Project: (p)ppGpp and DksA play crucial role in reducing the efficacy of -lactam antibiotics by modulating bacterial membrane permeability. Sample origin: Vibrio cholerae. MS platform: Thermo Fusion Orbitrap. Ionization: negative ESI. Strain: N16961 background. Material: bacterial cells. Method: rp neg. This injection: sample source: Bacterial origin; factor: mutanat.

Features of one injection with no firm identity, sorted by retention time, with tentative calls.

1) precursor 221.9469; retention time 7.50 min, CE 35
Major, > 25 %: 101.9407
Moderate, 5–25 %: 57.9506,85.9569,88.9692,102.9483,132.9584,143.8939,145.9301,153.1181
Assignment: Likely inorganic or metal-containing ion.

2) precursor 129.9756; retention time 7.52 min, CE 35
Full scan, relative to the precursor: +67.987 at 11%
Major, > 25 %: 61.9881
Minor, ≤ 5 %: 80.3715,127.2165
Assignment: Likely inorganic or metal-containing ion. A better scan would help confirm this.

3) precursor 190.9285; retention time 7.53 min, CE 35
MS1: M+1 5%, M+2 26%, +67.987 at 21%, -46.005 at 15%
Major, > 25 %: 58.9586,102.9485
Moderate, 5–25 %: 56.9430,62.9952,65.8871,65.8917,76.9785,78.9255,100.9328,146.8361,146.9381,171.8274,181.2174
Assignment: Likely inorganic or metal-containing ion.

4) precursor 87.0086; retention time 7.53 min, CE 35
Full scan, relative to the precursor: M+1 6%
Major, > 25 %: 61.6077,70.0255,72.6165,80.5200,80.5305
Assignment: Ion formula C3H3O3-; adduct and structure open. Possibly formed in the source. Some main peaks are unassigned, so the spectrum may be mixed.

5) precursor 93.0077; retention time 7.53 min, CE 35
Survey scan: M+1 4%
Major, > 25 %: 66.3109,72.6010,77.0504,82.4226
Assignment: Likely inorganic or metal-containing ion. A better scan would help confirm this.

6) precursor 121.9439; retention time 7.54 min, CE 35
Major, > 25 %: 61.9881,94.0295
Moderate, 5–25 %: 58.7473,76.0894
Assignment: Likely inorganic or metal-containing ion. A better scan would help confirm this. The spectrum may be mixed.

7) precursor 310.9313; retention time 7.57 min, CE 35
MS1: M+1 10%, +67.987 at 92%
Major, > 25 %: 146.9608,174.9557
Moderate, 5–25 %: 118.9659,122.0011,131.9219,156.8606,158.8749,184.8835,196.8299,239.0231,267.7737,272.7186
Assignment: Likely inorganic or metal-containing ion.

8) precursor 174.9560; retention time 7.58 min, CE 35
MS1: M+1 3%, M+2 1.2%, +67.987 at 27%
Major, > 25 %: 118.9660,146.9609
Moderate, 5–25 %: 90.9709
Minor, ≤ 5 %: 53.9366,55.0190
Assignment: Reads as calcium adduct ion (CaC3H3O6-).

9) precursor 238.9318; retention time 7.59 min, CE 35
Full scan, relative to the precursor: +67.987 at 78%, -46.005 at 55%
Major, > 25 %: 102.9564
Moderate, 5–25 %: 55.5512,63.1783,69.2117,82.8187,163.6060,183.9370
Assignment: Likely inorganic or metal-containing ion. A better scan would help confirm this.

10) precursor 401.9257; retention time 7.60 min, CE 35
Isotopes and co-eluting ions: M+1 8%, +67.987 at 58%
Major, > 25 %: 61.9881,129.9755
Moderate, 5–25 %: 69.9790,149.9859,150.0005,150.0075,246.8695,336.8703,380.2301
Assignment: Reads as salt cluster ion (C5H5NO13Na5-).

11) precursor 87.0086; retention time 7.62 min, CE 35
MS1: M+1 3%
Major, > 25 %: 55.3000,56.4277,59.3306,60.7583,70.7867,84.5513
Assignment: Ion formula C3H3O3-; adduct and structure open. Possibly formed in the source. Some main peaks are unassigned, so the spectrum may be mixed.

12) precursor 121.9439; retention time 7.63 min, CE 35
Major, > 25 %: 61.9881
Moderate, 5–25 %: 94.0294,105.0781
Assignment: Likely inorganic or metal-containing ion. A better scan would help confirm this. The spectrum may be mixed.

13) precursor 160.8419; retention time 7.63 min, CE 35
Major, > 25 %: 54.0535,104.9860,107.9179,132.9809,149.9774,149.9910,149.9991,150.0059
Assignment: Likely inorganic or metal-containing ion. A better scan would help confirm this. The spectrum may be mixed.

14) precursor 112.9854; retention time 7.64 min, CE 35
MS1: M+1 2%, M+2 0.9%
Major, > 25 %: 68.9955 [CF3- loss of CO2]
Minor, ≤ 5 %: 57.1075,67.2087,67.3649,70.1767,74.5412,79.1575,84.9903,112.9849 [precursor]
Assignment: [M-H]- of C2HF3O2, probably Trifluoroacetic acid, O=C(O)C(F)(F)F. Likely class: Carboxylic acids and derivatives.
Structure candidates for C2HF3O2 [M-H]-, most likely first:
Trifluoroacetic acid, O=C(O)C(F)(F)F, p=0.81
not listed, p=0.19

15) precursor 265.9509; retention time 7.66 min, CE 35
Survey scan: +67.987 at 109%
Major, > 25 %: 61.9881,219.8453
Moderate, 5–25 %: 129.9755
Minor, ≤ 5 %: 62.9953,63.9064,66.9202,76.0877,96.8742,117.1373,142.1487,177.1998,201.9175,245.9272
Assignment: Reads as salt cluster ion (C3H3NO9Na3-).

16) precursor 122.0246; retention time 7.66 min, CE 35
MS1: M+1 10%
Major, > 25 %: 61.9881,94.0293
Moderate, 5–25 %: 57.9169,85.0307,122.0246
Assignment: Best ion formula, uncertain: C6H4NO2-. A better scan would help confirm this. Some main peaks are unassigned, so the spectrum may be mixed.

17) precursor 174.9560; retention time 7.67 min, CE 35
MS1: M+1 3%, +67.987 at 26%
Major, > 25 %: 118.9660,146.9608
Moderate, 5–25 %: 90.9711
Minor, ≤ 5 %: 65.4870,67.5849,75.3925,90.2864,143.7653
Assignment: Reads as calcium adduct ion (CaC3H3O6-).

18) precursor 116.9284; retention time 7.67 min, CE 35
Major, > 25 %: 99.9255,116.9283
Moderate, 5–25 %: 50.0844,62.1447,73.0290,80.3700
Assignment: Likely inorganic or metal-containing ion. A better scan would help confirm this.

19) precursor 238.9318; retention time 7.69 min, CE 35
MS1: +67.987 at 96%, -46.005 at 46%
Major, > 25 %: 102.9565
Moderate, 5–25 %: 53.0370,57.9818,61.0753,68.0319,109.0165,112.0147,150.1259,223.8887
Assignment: Likely inorganic or metal-containing ion. A better scan would help confirm this.
